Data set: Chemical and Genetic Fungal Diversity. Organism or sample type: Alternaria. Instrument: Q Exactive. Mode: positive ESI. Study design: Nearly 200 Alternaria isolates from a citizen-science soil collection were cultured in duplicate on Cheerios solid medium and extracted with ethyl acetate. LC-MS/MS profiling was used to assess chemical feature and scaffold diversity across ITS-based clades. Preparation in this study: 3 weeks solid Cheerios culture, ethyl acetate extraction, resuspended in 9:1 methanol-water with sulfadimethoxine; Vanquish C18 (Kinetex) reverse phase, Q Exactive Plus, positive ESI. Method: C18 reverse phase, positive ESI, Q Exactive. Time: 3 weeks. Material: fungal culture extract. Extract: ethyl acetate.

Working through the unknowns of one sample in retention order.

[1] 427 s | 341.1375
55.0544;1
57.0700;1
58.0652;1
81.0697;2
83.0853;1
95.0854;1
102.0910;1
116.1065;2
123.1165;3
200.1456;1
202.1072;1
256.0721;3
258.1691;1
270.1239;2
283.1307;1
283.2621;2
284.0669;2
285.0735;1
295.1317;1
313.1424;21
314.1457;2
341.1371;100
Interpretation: Likely formula C20H20O5 ([M+H]+, ion C20H21O5+). (p = 0.78).
Annotated peaks: 55.0544: C4H7+; 57.0700: C4H9+; 81.0697: C6H9+; 123.1165: C9H15+; 256.0721: C15H12O4+•; 284.0669: C16H12O5+•; 295.1317: C19H19O3+ (loss of CH2O2); 313.1424: C19H21O4+ (loss of CO); 341.1371: precursor

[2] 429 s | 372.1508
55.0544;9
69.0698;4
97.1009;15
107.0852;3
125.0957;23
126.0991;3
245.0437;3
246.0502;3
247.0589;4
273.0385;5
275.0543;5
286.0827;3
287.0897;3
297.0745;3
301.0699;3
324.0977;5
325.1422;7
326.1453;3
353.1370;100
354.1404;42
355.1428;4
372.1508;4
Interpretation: By mass alone: 125.0957 C8H13O+, 97.1009 C7H13+, 55.0544 C4H7+. No confident formula. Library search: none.

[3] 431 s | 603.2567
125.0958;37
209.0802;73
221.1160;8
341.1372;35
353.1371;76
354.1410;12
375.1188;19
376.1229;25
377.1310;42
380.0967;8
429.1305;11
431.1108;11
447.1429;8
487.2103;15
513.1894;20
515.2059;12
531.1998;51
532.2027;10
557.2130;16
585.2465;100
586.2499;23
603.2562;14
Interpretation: Neutral losses: H2O to 585.2465. By mass alone: 125.0958 C8H13O+. Tentative formulas, best first: C27H43N2O11S+ (score 0.09, explains 92%). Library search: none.

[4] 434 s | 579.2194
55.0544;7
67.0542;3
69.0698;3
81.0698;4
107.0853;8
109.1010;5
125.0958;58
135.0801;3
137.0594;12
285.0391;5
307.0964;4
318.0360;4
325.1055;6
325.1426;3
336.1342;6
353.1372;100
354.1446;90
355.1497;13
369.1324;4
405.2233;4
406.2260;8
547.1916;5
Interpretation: By mass alone: 125.0958 C8H13O+, 107.0853 C8H11+, 55.0544 C4H7+. Tentative formulas, best first: C30H36NaO10+ (score 0.14, explains 100%). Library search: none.

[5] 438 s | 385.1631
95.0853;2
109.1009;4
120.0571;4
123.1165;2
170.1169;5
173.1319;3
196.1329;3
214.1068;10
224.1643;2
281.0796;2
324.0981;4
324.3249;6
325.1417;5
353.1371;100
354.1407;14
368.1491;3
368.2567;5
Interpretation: Tentative composition C22H25O6+. (p = 0.60).
Annotated peaks: 109.1009: C8H13+; 325.1417: C20H21O4+ (loss of C2H4O2); 353.1371: C21H21O5+ (loss of CH4O)

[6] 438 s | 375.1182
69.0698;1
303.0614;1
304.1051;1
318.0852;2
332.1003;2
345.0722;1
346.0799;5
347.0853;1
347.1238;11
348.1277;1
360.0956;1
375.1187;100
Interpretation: Neutral losses: CO to 347.1238. Tentative formulas, best first: C19H23N2O2S2+ (score 0.63, explains 86%); C21H20NaO5+ (score 0.13, explains 86%). Top candidate: [M+H]+ of C19H22N2O2S2. If C19H23N2O2S2+: assigned ions: 347.1238 C18H23N2OS2+, 345.0722 C17H17N2O2S2+, 303.0614 C15H15N2OS2+, 69.0698 C5H9+. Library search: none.

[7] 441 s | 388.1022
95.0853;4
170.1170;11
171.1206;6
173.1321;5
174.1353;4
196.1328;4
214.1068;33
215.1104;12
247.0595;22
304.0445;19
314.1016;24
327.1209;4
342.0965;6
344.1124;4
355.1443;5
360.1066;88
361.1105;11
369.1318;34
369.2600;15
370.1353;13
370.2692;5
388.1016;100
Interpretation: Neutral losses: CO to 360.1066, C2H2O3 to 314.1016. By mass alone: 173.1321 C13H17+, 170.1170 C9H16NO2+. No confident formula. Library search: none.

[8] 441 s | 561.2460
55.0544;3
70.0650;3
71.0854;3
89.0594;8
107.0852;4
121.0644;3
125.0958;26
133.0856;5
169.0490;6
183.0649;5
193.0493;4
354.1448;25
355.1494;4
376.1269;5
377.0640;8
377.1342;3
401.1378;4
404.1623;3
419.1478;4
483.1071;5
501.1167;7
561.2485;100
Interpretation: By mass alone: 133.0856 C6H13O3+, 125.0958 C8H13O+, 121.0644 C8H9O+, 107.0852 C8H11+, 89.0594 C4H9O2+, 71.0854 C5H11+, 70.0650 C4H8N+, 55.0544 C4H7+. Commonly read as 133.0856 (polyethylene glycol unit), 89.0594 (polyethylene glycol unit), though other structures fit. Tentative formulas, best first: C25H41N2O10S+ (score 0.20, explains 86%). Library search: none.

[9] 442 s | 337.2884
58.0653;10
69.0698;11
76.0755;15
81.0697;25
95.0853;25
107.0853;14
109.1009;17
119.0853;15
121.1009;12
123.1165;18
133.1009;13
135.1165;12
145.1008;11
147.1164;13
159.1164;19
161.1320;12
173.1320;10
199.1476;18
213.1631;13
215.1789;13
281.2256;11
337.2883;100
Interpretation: Tentative composition C25H37+. (p = 0.77).
Annotated peaks: 69.0698: C5H9+; 81.0697: C6H9+; 95.0853: C7H11+; 107.0853: C8H11+; 109.1009: C8H13+; 119.0853: C9H11+; 121.1009: C9H13+; 123.1165: C9H15+; 133.1009: C10H13+; 135.1165: C10H15+; 145.1008: C11H13+; 147.1164: C11H15+; 159.1164: C12H15+; 161.1320: C12H17+; 173.1320: C13H17+; 199.1476: C15H19+; 213.1631: C16H21+; 215.1789: C16H23+; 281.2256: C21H29+ (loss of C4H8); 337.2883: precursor

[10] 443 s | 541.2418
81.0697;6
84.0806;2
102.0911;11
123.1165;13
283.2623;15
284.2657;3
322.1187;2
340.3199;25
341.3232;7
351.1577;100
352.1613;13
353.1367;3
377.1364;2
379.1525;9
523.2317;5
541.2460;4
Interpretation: By mass alone: 123.1165 C9H15+, 102.0911 C5H12NO+, 81.0697 C6H9+. No confident formula. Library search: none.

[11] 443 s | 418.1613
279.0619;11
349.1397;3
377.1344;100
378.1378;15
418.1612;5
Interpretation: Tentative formulas, best first: C18H29NO8P+ (score 0.32, explains 74%); C23H25NNaO5+ (score 0.19, explains 74%); C19H29ClNO7+ (score 0.08, explains 74%). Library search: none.

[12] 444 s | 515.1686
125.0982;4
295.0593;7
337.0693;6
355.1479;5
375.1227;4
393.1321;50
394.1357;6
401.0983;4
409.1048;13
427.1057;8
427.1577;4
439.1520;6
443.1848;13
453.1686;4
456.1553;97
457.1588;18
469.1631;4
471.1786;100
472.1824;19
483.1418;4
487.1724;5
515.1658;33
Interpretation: Neutral losses: CO2 to 471.1786. Tentative formulas, best first: C22H31N2O10S+ (score 0.16, explains 85%). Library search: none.

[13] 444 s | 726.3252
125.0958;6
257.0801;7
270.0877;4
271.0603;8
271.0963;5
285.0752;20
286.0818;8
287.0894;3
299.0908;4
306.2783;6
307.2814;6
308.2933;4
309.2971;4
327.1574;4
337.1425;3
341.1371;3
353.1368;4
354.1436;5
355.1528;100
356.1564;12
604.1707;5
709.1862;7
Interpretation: By mass alone: 125.0958 C8H13O+. Tentative formulas, best first: C42H48NO10+ (score 0.36, explains 80%). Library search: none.

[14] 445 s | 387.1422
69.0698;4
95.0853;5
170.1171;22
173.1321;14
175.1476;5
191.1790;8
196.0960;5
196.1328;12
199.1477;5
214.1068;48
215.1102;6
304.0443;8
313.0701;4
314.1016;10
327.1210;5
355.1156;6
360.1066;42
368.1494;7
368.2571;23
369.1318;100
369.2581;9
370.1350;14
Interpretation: Tentative composition C21H23O7+.

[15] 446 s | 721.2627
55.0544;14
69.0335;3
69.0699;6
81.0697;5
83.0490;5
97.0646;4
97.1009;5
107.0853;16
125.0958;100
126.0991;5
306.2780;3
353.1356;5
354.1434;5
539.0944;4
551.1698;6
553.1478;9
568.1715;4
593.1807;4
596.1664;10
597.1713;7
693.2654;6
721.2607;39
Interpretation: By mass alone: 125.0958 C8H13O+, 107.0853 C8H11+, 83.0490 C5H7O+, 81.0697 C6H9+, 69.0699 C5H9+, 55.0544 C4H7+. Tentative formulas, best first: C34H45N2O13S+ (score 0.12, explains 96%). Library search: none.

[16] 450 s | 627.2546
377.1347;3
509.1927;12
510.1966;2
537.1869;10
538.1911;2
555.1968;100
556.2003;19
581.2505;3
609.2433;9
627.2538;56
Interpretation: No confident formula. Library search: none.

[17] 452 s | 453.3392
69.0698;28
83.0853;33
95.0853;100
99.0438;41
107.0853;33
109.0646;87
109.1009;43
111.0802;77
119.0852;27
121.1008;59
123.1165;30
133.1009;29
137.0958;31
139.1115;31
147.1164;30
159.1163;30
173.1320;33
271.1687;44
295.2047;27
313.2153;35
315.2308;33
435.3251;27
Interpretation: By mass alone: 173.1320 C13H17+, 159.1163 C12H15+, 147.1164 C11H15+, 139.1115 C9H15O+, 137.0958 C9H13O+, 133.1009 C10H13+, 123.1165 C9H15+, 121.1008 C9H13+, 119.0852 C9H11+, 111.0802 C7H11O+, 109.1009 C8H13+, 109.0646 C7H9O+, 107.0853 C8H11+, 99.0438 C5H7O2+, 95.0853 C7H11+, 83.0853 C6H11+, 69.0698 C5H9+. Tentative formulas, best first: C23H49O8+ (score 0.38, explains 82%); C27H49O3S+ (score 0.14, explains 82%). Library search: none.

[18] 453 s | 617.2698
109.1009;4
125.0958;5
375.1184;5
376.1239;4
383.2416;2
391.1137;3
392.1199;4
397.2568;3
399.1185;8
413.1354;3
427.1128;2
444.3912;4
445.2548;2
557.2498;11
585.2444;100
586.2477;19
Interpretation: Neutral losses: CH4O to 585.2444, C2H4O2 to 557.2498. No confident formula. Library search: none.

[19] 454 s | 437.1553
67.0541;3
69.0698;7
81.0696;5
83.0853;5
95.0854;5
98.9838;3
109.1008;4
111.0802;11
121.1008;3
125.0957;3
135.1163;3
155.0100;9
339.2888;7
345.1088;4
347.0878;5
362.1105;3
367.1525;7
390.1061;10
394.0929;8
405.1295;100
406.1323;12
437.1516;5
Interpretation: Tentative composition C23H26NaO7+. (p = 0.77).
Annotated peaks: 69.0698: C5H9+; 81.0696: C6H9+; 83.0853: C6H11+; 95.0854: C7H11+; 109.1008: C8H13+; 111.0802: C7H11O+; 345.1088: C20H18NaO4+ (loss of C3H8O3); 347.0878: C19H16NaO5+ (loss of C4H10O2); 367.1525: C22H23O5+ (loss of CH3NaO2); 405.1295: C22H22NaO6+ (loss of CH4O); 437.1516: precursor

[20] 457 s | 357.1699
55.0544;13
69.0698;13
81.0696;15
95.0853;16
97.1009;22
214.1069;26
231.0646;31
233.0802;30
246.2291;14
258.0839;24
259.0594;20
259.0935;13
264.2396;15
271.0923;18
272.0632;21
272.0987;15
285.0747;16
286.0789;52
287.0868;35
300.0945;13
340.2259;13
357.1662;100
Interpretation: By mass alone: 97.1009 C7H13+, 95.0853 C7H11+, 81.0696 C6H9+, 69.0698 C5H9+, 55.0544 C4H7+. No confident formula. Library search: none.

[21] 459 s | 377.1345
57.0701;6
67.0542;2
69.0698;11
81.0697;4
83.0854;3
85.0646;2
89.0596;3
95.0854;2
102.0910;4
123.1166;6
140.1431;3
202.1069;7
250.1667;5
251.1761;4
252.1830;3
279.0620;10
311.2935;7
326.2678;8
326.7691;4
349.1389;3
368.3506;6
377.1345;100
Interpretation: Neutral losses: CO to 349.1389. By mass alone: 140.1431 C9H18N+, 123.1166 C9H15+, 102.0910 C5H12NO+, 95.0854 C7H11+, 89.0596 C4H9O2+, 85.0646 C5H9O+, 83.0854 C6H11+, 81.0697 C6H9+, 69.0698 C5H9+, 67.0542 C5H7+, 57.0701 C4H9+. Commonly read as 89.0596 (polyethylene glycol unit), though other structures fit. No confident formula. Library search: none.

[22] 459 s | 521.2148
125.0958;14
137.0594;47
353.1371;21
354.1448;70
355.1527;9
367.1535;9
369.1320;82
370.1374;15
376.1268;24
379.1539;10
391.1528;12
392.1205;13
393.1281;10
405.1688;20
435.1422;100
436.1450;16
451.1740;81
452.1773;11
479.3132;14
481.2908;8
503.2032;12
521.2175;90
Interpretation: Tentative composition C30H33O8+. (p = 0.79).
Annotated peaks: 125.0958: C8H13O+; 137.0594: C8H9O2+; 353.1371: C21H21O5+; 354.1448: C21H22O5+•; 355.1527: C21H23O5+; 367.1535: C22H23O5+; 369.1320: C21H21O6+; 379.1539: C23H23O5+; 391.1528: C24H23O5+; 405.1688: C25H25O5+; 435.1422: C25H23O7+ (loss of C5H10O); 451.1740: C26H27O7+ (loss of C4H6O); 503.2032: C30H31O7+ (loss of H2O); 521.2175: precursor
